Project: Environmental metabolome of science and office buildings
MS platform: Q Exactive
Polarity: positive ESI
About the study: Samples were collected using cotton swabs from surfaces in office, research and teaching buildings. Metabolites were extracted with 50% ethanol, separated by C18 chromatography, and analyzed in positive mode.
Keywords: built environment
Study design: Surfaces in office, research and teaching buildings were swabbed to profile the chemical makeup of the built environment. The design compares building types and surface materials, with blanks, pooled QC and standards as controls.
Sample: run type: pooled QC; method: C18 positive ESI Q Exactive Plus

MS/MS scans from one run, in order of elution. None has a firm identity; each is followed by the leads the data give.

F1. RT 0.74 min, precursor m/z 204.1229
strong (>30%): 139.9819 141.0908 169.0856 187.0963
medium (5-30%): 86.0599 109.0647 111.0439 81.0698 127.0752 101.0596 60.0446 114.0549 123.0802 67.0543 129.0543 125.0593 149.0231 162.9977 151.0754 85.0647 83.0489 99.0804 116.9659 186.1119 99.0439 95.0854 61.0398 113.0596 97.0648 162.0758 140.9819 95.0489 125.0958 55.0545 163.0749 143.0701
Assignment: Composition C9H18NO4+; not identified further.
Peak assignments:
- m/z 55.0545 C4H7+
- m/z 67.0543 C5H7+
- m/z 81.0698 C6H9+
- m/z 83.0489 C5H7O+
- m/z 85.0647 C5H9O+
- m/z 95.0489 C6H7O+
- m/z 95.0854 C7H11+
- m/z 97.0648 C6H9O+
- m/z 99.0439 C5H7O2+
- m/z 99.0804 C6H11O+
- m/z 101.0596 C5H9O2+
- m/z 109.0647 C7H9O+ loss of C2H9NO3
- m/z 111.0439 C6H7O2+ loss of C3H11NO2
- m/z 113.0596 C6H9O2+ loss of C3H9NO2
- m/z 123.0802 C8H11O+ loss of CH7NO3
- m/z 125.0593 C7H9O2+ loss of C2H9NO2
- m/z 125.0958 C8H13O+ loss of CH5NO3
- m/z 127.0752 C7H11O2+ loss of C2H7NO2
- m/z 129.0543 C6H9O3+ loss of C3H9NO
- m/z 141.0908 C8H13O2+ loss of CH5NO2
- m/z 143.0701 C7H11O3+ loss of C2H7NO
- m/z 151.0754 C9H11O2+ loss of 2 H2O + NH3
- m/z 162.0758 C6H12NO4+ loss of C3H6
- m/z 169.0856 C9H13O3+ loss of H2O + NH3
- m/z 186.1119 C9H16NO3+ loss of H2O
- m/z 187.0963 C9H15O4+ loss of NH3

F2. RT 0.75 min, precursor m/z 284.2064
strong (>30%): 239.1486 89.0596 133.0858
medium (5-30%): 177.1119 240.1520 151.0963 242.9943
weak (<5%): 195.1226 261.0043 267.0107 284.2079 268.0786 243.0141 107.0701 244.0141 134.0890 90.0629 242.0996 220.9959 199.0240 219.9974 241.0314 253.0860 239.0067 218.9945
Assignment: [M+NH4]+ of C12H26O6; best candidate, uncertain: 3,6,9,12,15-Pentaoxaheptadecan-1-ol, CCOCCOCCOCCOCCOCCO.
Peak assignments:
- m/z 89.0596 C4H9O2+
- m/z 133.0858 C6H13O3+
- m/z 151.0963 C6H15O4+
- m/z 239.1486 C10H23O6+ loss of C2H7N
- m/z 284.2079 precursor
Candidates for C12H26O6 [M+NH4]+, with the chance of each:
- 3,6,9,12,15-Pentaoxaheptadecan-1-ol, CCOCCOCCOCCOCCOCCO, p=0.54
- not listed, p=0.46

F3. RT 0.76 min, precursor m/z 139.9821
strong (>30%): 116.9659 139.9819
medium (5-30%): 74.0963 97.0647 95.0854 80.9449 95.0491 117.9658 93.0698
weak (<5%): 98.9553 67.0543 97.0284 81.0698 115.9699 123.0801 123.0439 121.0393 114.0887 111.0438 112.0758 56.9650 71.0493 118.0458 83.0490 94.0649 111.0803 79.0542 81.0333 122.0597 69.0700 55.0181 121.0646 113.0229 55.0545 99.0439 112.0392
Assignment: No annotation.

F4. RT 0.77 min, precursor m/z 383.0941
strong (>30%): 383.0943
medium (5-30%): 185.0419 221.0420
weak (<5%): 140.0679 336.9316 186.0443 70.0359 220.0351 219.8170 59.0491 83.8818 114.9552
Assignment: Likely COc1cc(C(=O)OC2OC(CO)C(O)C(O)C2O)cc(O)c1OC or a close isomer (C15H20O10, [M+Na]+).
Peak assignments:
- m/z 185.0419 C6H10NaO5+
- m/z 221.0420 C9H10NaO5+
- m/z 383.0943 precursor
Candidates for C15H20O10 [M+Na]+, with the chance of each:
- Benzoic acid + 1O, 2MeO, O-Hex, COc1cc(C(=O)OC2OC(CO)C(O)C(O)C2O)cc(OC)c1O, p=0.11
- Glucosyringic acid, COc1cc(C(=O)O)cc(OC)c1OC1OC(CO)C(O)C(O)C1O, p=0.10
- COc1cc(C(=O)OC2OC(CO)C(O)C(O)C2O)cc(O)c1OC, p=0.06
- not listed, p=0.73

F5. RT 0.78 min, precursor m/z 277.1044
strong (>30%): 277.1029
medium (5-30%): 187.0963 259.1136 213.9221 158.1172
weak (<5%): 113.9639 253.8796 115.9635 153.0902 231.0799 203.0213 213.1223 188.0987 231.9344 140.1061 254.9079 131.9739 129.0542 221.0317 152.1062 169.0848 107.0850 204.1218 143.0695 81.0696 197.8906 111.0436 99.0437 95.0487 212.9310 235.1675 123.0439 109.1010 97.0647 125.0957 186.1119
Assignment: Composition C10H22KO6+; not identified further. Another ion of the same compound would help confirm this.

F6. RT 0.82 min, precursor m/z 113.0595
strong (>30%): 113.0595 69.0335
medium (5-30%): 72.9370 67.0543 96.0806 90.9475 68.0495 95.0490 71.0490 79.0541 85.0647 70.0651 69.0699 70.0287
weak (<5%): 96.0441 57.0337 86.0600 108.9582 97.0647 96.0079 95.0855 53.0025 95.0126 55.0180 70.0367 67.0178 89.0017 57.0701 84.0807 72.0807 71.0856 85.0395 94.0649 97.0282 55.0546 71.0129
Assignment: Losses from the precursor: H2O to 95.0490, CO to 85.0647, C2H2O to 71.0490, CH2O2 to 67.0543. Fragments with one fitting formula: 95.0490 C6H7O+, 85.0647 C5H9O+, 79.0541 C6H7+, 71.0490 C4H7O+, 70.0287 C3H4NO+, 69.0699 C5H9+, 69.0335 C4H5O+, 68.0495 C4H6N+, 67.0543 C5H7+, 57.0337 C3H5O+.

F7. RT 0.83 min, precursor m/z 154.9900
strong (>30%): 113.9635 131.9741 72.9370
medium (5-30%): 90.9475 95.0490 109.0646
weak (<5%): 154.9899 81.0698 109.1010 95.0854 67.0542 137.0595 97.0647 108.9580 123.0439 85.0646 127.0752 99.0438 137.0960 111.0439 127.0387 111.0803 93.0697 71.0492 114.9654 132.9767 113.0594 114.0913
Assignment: Reads as inorganic or metal-containing ion.

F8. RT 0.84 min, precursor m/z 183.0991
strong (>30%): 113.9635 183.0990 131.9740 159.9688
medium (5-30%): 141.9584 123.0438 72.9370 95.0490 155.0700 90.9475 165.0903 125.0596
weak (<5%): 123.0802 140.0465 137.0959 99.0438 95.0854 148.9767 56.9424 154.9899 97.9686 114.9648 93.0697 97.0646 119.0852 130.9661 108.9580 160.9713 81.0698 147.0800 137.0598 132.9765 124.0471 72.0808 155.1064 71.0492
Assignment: Best ion formula, uncertain: C6H11N6O+. This scan alone may not settle the call. Much of the strong signal is not assigned to this ion.

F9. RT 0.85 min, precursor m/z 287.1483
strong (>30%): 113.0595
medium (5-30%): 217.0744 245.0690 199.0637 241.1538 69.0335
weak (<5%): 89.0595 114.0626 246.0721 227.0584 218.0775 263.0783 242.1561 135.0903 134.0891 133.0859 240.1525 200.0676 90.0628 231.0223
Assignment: [M+H]+ of C14H22O6; best candidate, uncertain: C=C(C)C(=O)OCCOCCOCCOC(=O)C(=C)C.
Peak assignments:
- m/z 69.0335 C4H5O+
- m/z 89.0595 C4H9O2+
- m/z 113.0595 C6H9O2+
Candidates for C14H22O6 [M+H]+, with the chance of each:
- C=C(C)C(=O)OCCOCCOCCOC(=O)C(=C)C, p=0.53
- CC=CC(=O)OCCOCCOCCOC(=O)C=CC, p=0.03
- not listed, p=0.44

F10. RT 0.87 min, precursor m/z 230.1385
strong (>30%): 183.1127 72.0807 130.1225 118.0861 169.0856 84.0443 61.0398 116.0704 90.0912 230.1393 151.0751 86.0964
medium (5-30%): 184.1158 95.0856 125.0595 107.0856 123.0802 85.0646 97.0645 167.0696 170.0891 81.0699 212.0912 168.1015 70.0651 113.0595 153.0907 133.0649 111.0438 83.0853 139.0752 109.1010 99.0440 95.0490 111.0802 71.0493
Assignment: Best ion formula, uncertain: C11H20NO4+.
Peak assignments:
- m/z 70.0651 C4H8N+
- m/z 71.0493 C4H7O+
- m/z 72.0807 C4H10N+
- m/z 81.0699 C6H9+
- m/z 83.0853 C6H11+
- m/z 84.0443 C4H6NO+
- m/z 85.0646 C5H9O+
- m/z 86.0964 C5H12N+
- m/z 90.0912 C4H12NO+
- m/z 95.0490 C6H7O+
- m/z 95.0856 C7H11+
- m/z 97.0645 C6H9O+
- m/z 99.0440 C5H7O2+
- m/z 107.0856 C8H11+
- m/z 109.1010 C8H13+
- m/z 111.0438 C6H7O2+
- m/z 111.0802 C7H11O+
- m/z 113.0595 C6H9O2+
- m/z 116.0704 C5H10NO2+
- m/z 118.0861 C5H12NO2+
- m/z 123.0802 C8H11O+
- m/z 125.0595 C7H9O2+
- m/z 130.1225 C7H16NO+
- m/z 133.0649 C9H9O+ loss of C2H11NO3
- m/z 139.0752 C8H11O2+ loss of C3H9NO2
- m/z 151.0751 C9H11O2+ loss of C2H9NO2
- m/z 153.0907 C9H13O2+ loss of C2H7NO2
- m/z 167.0696 C9H11O3+ loss of C2H9NO
- m/z 168.1015 C9H14NO2+ loss of C2H6O2
- m/z 169.0856 C9H13O3+ loss of C2H7NO
- m/z 230.1393 precursor

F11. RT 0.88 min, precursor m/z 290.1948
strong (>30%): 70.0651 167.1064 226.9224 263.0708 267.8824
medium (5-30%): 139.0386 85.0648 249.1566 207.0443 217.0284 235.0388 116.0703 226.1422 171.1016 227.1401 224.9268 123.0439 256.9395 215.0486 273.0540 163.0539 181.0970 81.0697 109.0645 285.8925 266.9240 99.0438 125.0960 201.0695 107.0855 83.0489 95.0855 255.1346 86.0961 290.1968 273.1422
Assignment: Fragments with one fitting formula: 171.1016 C9H15O3+, 125.0960 C8H13O+, 116.0703 C5H10NO2+, 107.0855 C8H11+, 99.0438 C5H7O2+, 95.0855 C7H11+, 86.0961 C5H12N+, 85.0648 C5H9O+, 83.0489 C5H7O+, 81.0697 C6H9+, 70.0651 C4H8N+.

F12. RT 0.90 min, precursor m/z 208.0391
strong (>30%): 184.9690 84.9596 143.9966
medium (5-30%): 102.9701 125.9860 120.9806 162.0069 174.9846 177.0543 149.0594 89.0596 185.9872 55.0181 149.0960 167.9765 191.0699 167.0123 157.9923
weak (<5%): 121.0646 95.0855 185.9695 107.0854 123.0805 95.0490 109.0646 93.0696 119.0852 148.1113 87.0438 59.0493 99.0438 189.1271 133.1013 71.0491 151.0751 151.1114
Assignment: Fragments with one fitting formula: 89.0596 C4H9O2+, 55.0181 C3H3O+.

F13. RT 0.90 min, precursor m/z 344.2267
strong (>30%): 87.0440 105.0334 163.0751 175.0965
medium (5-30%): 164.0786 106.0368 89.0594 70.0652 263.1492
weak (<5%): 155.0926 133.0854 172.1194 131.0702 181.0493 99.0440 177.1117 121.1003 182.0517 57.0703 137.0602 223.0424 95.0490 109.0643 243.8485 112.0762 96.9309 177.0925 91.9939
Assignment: Likely heptaethylene glycol, OCCOCCOCCOCCOCCOCCOCCO (C14H30O8, [M+NH4]+).
Peak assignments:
- m/z 87.0440 C4H7O2+
- m/z 89.0594 C4H9O2+
- m/z 105.0334 C7H5O+
- m/z 133.0854 C6H13O3+
- m/z 163.0751 C10H11O2+
- m/z 175.0965 C8H15O4+
- m/z 263.1492 C12H23O6+ loss of C2H11NO2
Candidates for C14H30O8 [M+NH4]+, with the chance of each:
- heptaethylene glycol, OCCOCCOCCOCCOCCOCCOCCO, p=0.75
- not listed, p=0.25

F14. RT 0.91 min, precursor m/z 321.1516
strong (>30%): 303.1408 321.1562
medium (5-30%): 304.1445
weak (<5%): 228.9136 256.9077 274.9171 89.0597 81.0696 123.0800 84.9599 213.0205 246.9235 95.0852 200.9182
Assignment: Losses from the precursor: H2O to 303.1408. Tentative formulas, best first: C18H25O3S+ 0.80. Top candidate: [M+H]+ of C18H24O3S.

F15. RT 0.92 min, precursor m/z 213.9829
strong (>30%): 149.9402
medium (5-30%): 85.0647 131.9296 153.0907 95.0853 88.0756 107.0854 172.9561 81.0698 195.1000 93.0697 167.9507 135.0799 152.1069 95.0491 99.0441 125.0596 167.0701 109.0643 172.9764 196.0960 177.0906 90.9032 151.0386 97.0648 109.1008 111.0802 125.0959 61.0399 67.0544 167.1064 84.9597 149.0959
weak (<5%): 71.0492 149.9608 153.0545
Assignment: Not annotated.
